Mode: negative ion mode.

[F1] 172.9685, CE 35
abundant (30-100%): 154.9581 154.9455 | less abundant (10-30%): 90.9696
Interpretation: Reads as inorganic or metal-containing ion. (p = 0.80). It comes off at 20.6 min.

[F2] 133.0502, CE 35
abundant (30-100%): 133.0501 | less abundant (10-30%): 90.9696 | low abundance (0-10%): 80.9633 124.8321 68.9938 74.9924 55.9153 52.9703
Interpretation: Composition C5H9O4-; not identified further. A better scan would help confirm this. It comes off at 20.7 min.

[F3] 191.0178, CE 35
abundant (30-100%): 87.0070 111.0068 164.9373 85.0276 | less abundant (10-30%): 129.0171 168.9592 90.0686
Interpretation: Composition C6H7O7-; not identified further. A better scan would help confirm this. Much of the strong signal is not assigned to this ion. It comes off at 20.8 min.

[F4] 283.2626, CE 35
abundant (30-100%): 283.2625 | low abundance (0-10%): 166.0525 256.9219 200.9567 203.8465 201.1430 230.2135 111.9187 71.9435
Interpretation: Tentative composition C18H35O2-. It comes off at 20.9 min.

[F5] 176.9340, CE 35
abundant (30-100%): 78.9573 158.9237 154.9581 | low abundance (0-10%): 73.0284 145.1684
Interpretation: Reads as inorganic or metal-containing ion. (p = 0.80) The spectrum may be mixed. It comes off at 20.9 min.

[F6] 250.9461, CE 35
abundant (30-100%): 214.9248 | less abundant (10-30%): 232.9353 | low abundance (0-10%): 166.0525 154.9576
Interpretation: Reads as inorganic or metal-containing ion. (p = 0.80). It comes off at 20.9 min.

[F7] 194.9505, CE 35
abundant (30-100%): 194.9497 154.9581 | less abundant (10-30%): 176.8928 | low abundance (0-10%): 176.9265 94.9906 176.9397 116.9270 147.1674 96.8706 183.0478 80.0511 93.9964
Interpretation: Reads as inorganic or metal-containing ion. (p = 0.80). It comes off at 21.0 min.

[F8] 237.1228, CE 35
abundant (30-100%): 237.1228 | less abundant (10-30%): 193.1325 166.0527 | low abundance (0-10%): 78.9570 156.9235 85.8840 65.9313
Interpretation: Tentative composition C12H17N2O3-. A better scan would help confirm this. It comes off at 21.0 min.

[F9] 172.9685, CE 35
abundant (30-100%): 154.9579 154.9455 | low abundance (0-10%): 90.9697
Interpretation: Reads as inorganic or metal-containing ion. (p = 0.80). It comes off at 21.0 min.

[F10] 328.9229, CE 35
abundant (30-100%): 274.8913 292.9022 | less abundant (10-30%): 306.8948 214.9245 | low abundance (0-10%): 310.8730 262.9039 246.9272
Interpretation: Reads as inorganic or metal-containing ion. (p = 0.80). It comes off at 21.0 min.

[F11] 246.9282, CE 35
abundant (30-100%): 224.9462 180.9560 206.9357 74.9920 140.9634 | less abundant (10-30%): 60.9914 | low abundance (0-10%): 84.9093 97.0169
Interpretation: Reads as inorganic or metal-containing ion. (p = 0.80). It comes off at 21.2 min.

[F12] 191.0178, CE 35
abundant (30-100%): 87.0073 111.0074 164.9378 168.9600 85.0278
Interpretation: Composition C6H7O7-; not identified further. A better scan would help confirm this. Much of the strong signal is not assigned to this ion. It comes off at 21.3 min.

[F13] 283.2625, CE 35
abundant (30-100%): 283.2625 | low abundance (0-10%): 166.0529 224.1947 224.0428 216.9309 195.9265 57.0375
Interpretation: Tentative composition C18H35O2-. It comes off at 21.3 min.

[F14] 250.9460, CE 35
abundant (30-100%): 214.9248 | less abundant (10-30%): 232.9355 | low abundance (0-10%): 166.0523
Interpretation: Reads as inorganic or metal-containing ion. (p = 0.80). It comes off at 21.3 min.

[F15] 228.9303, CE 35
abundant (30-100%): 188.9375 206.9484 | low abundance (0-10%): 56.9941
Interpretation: Reads as inorganic or metal-containing ion. (p = 0.80). It comes off at 21.4 min.

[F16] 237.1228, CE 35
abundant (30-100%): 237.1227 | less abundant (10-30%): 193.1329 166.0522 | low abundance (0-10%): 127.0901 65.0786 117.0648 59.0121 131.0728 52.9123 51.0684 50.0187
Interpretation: Tentative composition C12H17N2O3-. A better scan would help confirm this. (p = 0.88). It comes off at 21.4 min.
Assigned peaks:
  237.1227: C12H17N2O3- (precursor)
  193.1329: C11H17N2O- loss of CO2
  166.0522: C8H8NO3- loss of C4H9N

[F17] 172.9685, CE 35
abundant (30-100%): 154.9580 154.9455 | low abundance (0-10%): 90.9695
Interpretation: Reads as inorganic or metal-containing ion. (p = 0.80). It comes off at 21.4 min.

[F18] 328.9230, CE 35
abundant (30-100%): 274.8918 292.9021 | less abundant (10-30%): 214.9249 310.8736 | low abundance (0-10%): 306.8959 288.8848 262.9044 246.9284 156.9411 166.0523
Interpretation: Reads as inorganic or metal-containing ion. (p = 0.80). It comes off at 21.5 min.

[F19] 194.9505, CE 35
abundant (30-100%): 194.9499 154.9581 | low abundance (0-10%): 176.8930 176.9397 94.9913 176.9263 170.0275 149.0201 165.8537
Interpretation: Reads as inorganic or metal-containing ion. (p = 0.80). It comes off at 21.5 min.

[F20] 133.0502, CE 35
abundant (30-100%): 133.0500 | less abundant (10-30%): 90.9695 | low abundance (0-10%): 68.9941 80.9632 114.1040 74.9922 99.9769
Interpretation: Composition C5H9O4-; not identified further. A better scan would help confirm this. It comes off at 21.6 min.

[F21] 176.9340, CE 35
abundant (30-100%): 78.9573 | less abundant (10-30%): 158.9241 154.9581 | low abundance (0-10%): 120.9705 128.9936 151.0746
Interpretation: Reads as inorganic or metal-containing ion. (p = 0.80). It comes off at 21.6 min.

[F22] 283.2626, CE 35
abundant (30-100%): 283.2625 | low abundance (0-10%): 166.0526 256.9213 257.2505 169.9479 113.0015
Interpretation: Tentative composition C18H35O2-. It comes off at 21.7 min.

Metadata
Source: Mus musculus
Acquired on: Thermo Q Exactive Orbitrap
Time: embryonic day 15
Health: normal pregnancy (euglycemic)
Genotype: wild type dam
Material: fetal brain
Treatment: 13C-glucose infusion of dam for 3 hours
This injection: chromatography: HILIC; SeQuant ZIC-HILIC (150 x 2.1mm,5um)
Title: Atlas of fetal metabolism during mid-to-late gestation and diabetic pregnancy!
